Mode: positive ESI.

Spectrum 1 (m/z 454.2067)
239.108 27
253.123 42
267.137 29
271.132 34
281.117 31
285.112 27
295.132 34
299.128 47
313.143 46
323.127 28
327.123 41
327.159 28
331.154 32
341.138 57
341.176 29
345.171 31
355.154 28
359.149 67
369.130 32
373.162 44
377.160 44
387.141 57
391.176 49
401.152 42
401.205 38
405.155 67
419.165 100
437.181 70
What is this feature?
Mass differences fit NH3 to 437.181. The ion is C22H32NO9+. Estimated probability 1.00. Eluted at 399 s.

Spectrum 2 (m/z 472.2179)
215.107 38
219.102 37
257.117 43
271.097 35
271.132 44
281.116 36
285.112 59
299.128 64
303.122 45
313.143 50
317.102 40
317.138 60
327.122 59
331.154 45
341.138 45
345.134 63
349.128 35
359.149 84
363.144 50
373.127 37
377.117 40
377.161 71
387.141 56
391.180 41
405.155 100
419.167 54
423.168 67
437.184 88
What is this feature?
Assigned ions: 405.155 C21H25O8+, 359.149 C20H23O6+. The ion is C22H34NO10+. Eluted at 391 s.

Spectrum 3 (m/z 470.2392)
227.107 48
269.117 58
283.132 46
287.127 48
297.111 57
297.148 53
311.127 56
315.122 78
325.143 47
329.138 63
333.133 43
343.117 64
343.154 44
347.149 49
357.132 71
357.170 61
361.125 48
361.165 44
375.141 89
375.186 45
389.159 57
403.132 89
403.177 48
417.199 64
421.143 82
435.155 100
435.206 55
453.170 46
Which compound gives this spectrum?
The ion is C23H36NO9+. Some main peaks are unassigned, so the spectrum may be mixed. Eluted at 398 s.

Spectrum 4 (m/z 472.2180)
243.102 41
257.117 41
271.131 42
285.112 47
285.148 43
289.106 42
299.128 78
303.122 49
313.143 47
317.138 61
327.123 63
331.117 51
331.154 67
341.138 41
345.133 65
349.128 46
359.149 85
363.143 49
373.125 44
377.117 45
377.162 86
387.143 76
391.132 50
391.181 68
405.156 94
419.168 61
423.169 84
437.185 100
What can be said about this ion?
Likely formula C22H30O10 ([M+NH4]+, ion C22H34NO10+). Eluted at 385 s.

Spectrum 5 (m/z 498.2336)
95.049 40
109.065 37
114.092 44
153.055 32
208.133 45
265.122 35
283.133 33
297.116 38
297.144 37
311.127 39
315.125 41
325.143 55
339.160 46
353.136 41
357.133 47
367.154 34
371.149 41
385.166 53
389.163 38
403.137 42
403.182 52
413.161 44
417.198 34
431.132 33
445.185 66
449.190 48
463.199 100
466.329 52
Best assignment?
Ion formula probably C24H36NO10+. Estimated probability 0.81. Eluted at 393 s.

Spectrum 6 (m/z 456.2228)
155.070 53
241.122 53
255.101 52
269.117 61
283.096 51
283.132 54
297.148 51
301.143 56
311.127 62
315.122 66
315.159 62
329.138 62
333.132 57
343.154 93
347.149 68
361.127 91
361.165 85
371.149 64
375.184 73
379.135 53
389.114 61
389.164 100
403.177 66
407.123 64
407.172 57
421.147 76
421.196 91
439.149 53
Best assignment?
Main product ions: 361.165 C20H25O6+, 361.127 C19H21O7+, 347.149 C19H23O6+, 343.154 C20H23O5+. The ion is C22H34NO9+. Eluted at 392 s.

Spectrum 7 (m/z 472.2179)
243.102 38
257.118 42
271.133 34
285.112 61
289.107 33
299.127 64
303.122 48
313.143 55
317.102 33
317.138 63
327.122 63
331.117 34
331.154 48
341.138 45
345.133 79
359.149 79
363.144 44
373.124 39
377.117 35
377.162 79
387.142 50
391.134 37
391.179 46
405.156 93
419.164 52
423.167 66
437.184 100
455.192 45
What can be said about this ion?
Mass differences fit NH3 to 455.192. Likely formula C22H30O10 ([M+NH4]+, ion C22H34NO10+). Estimated probability 0.96. Eluted at 397 s.

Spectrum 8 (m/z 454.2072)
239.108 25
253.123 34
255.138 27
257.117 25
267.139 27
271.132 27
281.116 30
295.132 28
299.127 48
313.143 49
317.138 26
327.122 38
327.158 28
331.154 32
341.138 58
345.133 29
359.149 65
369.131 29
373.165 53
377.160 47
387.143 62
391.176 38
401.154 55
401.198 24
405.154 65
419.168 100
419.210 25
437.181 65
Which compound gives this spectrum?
Mass differences fit NH3 to 437.181. Likely formula C22H28O9 ([M+NH4]+, ion C22H32NO9+). Estimated probability 0.97. Eluted at 392 s.

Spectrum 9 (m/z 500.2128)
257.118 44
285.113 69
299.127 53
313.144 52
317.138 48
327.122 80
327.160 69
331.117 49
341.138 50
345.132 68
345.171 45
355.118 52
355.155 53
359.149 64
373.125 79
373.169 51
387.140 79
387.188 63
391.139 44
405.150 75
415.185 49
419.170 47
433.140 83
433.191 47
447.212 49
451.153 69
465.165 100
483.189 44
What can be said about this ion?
Peaks explained: 359.149 C20H23O6+, 327.160 C20H23O4+. Ion formula probably C23H34NO11+. Eluted at 399 s.

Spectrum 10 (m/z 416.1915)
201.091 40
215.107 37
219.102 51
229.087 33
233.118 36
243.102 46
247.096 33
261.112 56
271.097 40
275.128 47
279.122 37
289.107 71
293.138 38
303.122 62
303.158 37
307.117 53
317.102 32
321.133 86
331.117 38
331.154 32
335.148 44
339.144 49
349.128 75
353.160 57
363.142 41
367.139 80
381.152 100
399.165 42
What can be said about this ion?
Mass differences fit NH3 to 399.165. Fragment formulas: 367.139 C18H23O8+, 353.160 C18H25O7+, 349.128 C18H21O7+, 321.133 C17H21O6+, 303.122 C17H19O5+, 289.107 C16H17O5+. The ion is C19H30NO9+. Estimated probability 1.00. Eluted at 395 s.

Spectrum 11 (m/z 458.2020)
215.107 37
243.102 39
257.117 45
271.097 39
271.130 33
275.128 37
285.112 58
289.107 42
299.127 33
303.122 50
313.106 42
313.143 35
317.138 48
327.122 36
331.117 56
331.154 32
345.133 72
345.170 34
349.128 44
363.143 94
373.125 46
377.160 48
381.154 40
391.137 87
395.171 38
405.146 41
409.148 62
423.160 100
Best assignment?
Fragments: 409.148 C20H25O9+, 363.143 C19H23O7+, 345.133 C19H21O6+, 331.117 C18H19O6+. Likely formula C21H28O10 ([M+NH4]+, ion C21H32NO10+). Estimated probability 0.95. Eluted at 389 s.

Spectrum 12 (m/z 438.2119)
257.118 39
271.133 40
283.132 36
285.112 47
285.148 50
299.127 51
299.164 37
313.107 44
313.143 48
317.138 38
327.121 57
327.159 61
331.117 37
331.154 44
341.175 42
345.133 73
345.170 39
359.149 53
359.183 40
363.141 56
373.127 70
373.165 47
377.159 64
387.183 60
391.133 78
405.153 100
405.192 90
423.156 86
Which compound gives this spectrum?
Likely formula C22H28O8 ([M+NH4]+, ion C22H32NO8+). Class: Prenol lipids. A better scan would help confirm this. Estimated probability 0.91. Eluted at 396 s.

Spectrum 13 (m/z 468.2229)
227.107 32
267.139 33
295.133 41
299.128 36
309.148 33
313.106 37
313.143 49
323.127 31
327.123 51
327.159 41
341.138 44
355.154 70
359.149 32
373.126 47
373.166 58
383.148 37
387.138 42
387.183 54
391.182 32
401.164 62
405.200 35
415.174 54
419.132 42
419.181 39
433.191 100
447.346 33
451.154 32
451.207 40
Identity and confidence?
The ion is C23H34NO9+. Eluted at 393 s.

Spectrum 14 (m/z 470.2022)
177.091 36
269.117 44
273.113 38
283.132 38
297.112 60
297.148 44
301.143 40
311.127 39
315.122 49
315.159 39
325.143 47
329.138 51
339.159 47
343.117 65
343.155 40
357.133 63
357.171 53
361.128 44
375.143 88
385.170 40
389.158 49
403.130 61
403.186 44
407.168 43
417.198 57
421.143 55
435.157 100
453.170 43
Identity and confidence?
The ion is C22H32NO10+. Estimated probability 0.99. Eluted at 398 s.

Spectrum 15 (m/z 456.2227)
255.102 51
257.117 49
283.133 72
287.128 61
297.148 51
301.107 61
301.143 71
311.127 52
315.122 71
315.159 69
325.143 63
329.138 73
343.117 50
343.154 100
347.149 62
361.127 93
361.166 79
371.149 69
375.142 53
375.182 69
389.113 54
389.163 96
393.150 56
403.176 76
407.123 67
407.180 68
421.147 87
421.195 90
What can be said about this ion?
Main product ions: 361.166 C20H25O6+, 361.127 C19H21O7+, 343.154 C20H23O5+. Likely formula C22H30O9 ([M+NH4]+, ion C22H34NO9+). Eluted at 399 s.

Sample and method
Source given for the study: environmental samples
Instrument: Q Exactive
Study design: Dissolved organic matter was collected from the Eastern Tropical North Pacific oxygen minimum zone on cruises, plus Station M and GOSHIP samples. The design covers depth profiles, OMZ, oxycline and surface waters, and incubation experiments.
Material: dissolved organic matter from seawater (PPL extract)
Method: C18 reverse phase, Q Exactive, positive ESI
Extract: solid phase extraction (PPL), methanol
Title: Lab ETNP 2017 and 2018
